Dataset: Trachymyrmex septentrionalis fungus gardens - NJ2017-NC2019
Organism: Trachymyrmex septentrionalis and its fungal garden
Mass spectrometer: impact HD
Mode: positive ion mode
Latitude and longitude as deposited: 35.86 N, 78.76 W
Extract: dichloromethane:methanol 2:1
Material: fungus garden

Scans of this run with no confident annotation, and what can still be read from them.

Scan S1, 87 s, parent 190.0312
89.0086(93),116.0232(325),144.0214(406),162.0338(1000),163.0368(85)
Probably not a sample metabolite as such: calcium adduct ion, CaC6H13NOCl+. (p = 0.62)

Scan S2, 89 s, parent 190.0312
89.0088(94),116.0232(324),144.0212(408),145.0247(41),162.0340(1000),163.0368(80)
Probably not a sample metabolite as such: calcium adduct ion, CaC6H13NOCl+. (p = 0.62)

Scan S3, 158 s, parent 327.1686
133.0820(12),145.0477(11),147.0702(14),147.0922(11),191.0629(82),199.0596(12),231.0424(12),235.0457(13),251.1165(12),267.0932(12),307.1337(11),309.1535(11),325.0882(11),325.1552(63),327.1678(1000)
Best ion formula, uncertain: C17H24N2NaO3+. This scan alone may not settle the call.

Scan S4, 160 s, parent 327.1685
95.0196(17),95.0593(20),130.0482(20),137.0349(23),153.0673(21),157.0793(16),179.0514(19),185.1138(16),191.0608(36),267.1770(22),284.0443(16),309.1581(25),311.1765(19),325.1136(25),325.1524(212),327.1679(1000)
Best ion formula, uncertain: C17H24N2NaO3+. This scan alone may not settle the call.

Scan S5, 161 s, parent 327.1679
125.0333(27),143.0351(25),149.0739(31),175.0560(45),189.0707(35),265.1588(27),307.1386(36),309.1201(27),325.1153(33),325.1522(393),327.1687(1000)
Best ion formula, uncertain: C17H24N2NaO3+. This scan alone may not settle the call.

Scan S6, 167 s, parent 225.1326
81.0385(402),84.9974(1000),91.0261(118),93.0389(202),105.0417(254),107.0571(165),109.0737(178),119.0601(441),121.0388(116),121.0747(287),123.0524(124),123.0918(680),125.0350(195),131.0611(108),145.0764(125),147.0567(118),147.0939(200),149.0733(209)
By mass alone: 119.0601 C7H7N2+.

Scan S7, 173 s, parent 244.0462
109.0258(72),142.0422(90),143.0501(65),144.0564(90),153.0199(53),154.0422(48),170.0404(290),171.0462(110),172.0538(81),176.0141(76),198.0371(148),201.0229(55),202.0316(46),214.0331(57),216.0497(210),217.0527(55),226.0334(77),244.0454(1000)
Mass differences fit CO to 216.0497.

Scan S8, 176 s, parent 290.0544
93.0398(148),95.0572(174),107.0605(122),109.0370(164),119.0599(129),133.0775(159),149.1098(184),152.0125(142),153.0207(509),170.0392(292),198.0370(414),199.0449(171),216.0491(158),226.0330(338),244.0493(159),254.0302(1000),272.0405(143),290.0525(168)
Mass differences fit CH2O2 to 244.0493. By mass alone: 107.0605 C6H7N2+.

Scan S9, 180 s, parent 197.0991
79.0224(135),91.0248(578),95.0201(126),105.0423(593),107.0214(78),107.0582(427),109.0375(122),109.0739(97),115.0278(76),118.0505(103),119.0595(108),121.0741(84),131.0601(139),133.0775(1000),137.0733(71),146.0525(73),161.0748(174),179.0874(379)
Mass differences fit H2O to 179.0874.

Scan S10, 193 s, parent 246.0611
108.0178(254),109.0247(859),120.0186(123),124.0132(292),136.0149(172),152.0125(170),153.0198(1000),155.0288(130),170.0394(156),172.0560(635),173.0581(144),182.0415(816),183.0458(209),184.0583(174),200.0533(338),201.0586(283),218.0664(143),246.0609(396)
Mass differences fit CO to 218.0664.

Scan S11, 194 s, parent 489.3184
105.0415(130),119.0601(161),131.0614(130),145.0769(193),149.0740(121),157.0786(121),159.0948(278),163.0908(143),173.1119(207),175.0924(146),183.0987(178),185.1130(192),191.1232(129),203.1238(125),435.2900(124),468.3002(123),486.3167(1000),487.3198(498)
By mass alone: 119.0601 C7H7N2+.

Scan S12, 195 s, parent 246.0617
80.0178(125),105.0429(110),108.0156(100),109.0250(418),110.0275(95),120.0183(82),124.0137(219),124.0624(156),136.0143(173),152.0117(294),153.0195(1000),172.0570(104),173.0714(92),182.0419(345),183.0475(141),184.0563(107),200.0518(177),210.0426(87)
Mass differences fit C2H8NO4P to 105.0429.

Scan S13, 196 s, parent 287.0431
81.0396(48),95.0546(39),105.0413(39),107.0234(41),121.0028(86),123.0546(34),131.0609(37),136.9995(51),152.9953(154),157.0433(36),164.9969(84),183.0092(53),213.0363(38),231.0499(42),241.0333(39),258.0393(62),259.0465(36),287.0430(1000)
Mass differences fit CO to 259.0465.

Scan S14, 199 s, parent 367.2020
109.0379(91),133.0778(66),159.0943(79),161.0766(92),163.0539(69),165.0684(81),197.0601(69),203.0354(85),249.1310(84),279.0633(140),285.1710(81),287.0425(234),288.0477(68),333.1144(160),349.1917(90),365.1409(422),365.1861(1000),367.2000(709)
Best ion formula, uncertain: C22H27N2O3+.

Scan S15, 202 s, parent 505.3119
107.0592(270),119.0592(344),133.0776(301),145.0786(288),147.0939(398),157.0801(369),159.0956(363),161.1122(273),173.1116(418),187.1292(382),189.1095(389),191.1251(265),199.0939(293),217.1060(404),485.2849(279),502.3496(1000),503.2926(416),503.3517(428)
No annotation.

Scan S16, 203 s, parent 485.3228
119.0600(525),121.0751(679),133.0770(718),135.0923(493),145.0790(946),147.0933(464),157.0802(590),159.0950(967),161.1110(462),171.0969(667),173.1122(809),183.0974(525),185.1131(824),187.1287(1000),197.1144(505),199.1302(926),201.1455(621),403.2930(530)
By mass alone: 119.0600 C7H7N2+.

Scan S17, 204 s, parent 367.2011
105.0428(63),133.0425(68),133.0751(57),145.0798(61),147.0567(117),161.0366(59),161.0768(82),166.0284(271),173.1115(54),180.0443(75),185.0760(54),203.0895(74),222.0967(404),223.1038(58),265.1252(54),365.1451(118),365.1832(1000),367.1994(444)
The ion is C22H27N2O3+. This scan alone may not settle the call.

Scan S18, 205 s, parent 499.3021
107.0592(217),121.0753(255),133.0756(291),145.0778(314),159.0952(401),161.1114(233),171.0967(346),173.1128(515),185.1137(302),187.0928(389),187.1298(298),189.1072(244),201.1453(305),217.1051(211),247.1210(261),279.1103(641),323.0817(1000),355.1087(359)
By mass alone: 133.0756 C8H9N2+.

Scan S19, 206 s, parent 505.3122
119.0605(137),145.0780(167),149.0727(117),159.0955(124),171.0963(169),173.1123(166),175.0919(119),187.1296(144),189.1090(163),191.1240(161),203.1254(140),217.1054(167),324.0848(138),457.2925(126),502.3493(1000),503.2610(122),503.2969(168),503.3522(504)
By mass alone: 119.0605 C7H7N2+.

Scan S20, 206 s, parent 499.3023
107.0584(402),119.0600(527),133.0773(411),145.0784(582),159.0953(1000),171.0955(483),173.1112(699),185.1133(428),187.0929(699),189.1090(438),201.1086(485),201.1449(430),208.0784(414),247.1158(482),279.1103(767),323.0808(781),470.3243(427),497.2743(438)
By mass alone: 119.0600 C7H7N2+.

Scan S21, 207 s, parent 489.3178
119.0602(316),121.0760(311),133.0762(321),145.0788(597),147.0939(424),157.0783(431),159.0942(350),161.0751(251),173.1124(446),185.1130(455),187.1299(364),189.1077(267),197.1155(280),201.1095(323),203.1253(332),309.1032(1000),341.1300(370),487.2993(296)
By mass alone: 133.0762 C8H9N2+, 121.0760 C7H9N2+, 119.0602 C7H7N2+.

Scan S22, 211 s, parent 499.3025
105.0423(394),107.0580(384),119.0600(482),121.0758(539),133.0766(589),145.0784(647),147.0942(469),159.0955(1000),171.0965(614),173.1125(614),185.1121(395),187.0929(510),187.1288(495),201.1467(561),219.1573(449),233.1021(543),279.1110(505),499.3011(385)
By mass alone: 121.0758 C7H9N2+, 119.0600 C7H7N2+.

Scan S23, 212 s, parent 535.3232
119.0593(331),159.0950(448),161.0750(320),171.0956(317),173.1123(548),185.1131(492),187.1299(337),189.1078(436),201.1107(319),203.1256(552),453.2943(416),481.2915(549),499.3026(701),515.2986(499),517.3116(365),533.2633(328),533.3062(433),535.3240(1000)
Mass differences fit H2O to 517.3116, 3 H2O to 481.2915.

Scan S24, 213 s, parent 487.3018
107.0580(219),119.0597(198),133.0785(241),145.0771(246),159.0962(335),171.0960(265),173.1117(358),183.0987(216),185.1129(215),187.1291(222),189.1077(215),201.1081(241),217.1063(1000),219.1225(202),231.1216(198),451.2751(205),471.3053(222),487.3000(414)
No annotation.

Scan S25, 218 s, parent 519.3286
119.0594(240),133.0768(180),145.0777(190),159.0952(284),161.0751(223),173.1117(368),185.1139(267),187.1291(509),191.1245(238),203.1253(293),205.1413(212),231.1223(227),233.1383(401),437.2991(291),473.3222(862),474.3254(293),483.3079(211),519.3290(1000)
Mass differences fit CH2O2 to 473.3222.
